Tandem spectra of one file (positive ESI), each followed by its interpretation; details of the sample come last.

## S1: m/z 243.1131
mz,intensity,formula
84.9604,14,
133.0173,6,
142.0653,12,C10H8N+
151.0278,4,
161.0122,32,
170.0965,17,C12H12N+ (loss of C2H3NO2)
179.0229,23,
180.0807,6,C13H10N+ (loss of CH5NO2)
182.0966,4,C13H12N+ (loss of CH3NO2)
183.0921,7,C12H11N2+ (loss of C2H4O2)
197.1076,8,C13H13N2+ (loss of CH2O2)
198.0914,4,C13H12NO+ (loss of CH3NO)
225.1023,74,C14H13N2O+ (loss of H2O)
243.1129,100,precursor
Likely formula C14H14N2O2 ([M+H]+, ion C14H15N2O2+). Eluted at 5.0 min.

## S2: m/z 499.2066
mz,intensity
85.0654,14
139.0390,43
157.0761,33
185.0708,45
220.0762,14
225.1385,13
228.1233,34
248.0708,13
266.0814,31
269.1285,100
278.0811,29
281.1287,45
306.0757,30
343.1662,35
Ranked ion formulas (unconfirmed): C26H31N2O8+ (score 0.17, explains 93%). Low-mass fragments fit 157.0761 C10H9N2+, 139.0390 C7H7O3+, 85.0654 C5H9O+. Eluted at 5.2 min.

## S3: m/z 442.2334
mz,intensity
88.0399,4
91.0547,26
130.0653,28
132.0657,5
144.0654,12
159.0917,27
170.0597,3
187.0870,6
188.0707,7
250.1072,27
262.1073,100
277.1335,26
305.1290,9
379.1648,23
Ranked ion formulas (unconfirmed): C24H32N3O5+ (score 0.56, explains 88%). If right, neutral C24H31N3O5, [M+H]+. Under C24H32N3O5+: fragments: 379.1648 C22H23N2O4+, 277.1335 C18H17N2O+, 262.1073 C14H16NO4+, 250.1072 C13H16NO4+, 188.0707 C11H10NO2+, 187.0870 C11H11N2O+, 159.0917 C10H11N2+, 144.0654 C6H10NO3+, 132.0657 C5H10NO3+, 130.0653 C9H8N+, 91.0547 C7H7+. Eluted at 5.2 min.

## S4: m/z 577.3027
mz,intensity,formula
130.0649,6,C9H8N+
146.0603,10,C9H8NO+
159.0918,31,C10H11N2+
170.0606,2,
187.0865,4,
188.0707,100,C11H10NO2+
205.0972,79,C11H13N2O2+
243.1491,12,C15H19N2O+
271.1441,6,C16H19N2O2+
289.1549,31,C16H21N2O3+
[2M+H]+ of C16H20N2O3; probably Trp-C5:0, CCCCC(=O)NC(Cc1c[nH]c2ccccc12)C(=O)O or a near isomer. Likely class: Carboxylic acids and derivatives. Another ion of the same compound would help confirm this. Eluted at 5.2 min.

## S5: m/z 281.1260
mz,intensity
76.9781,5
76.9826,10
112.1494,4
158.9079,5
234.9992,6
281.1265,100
Composition C15H18N2NaO2+; not identified further. Another ion of the same compound would help confirm this. Eluted at 5.3 min.

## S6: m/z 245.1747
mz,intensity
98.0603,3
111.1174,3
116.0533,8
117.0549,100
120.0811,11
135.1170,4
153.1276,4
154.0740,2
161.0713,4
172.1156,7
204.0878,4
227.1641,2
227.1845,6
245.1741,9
Ranked ion formulas (unconfirmed): C13H25O4+ (score 0.86, explains 47%). If right, neutral C13H24O4, [M+H]+. Low-mass fragments fit 117.0549 C5H9O3+. Eluted at 5.4 min.

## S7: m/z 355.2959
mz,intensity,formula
76.9842,2,
83.0860,3,
84.0814,100,C5H10N+
121.1011,3,
129.1024,74,C6H13N2O+
130.0864,42,C6H12NO2+
147.1127,24,C6H15N2O2+
292.2626,3,
307.9109,4,
307.9491,5,
308.8998,6,
337.2841,5,
338.2696,3,
355.2956,74,precursor
Tentatively the lipid FA 14:1 amide of lysine (C20H38N2O3, [M+H]+). Eluted at 5.5 min.

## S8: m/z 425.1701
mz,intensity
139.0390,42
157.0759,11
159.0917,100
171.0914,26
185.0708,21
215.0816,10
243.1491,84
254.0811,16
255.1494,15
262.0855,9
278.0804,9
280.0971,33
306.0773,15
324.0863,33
Low-mass fragments fit 159.0917 C10H11N2+, 157.0759 C10H9N2+, 139.0390 C7H7O3+. Possible markers: 159.0917 (tryptophan immonium). Eluted at 5.5 min.

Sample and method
Organism: Pseudomonas sp.
Instrument: Q-Exactive
Strain: SVMP4
Study: Non-targted MS/MS Natural Product Screening of Pseudomonas strains
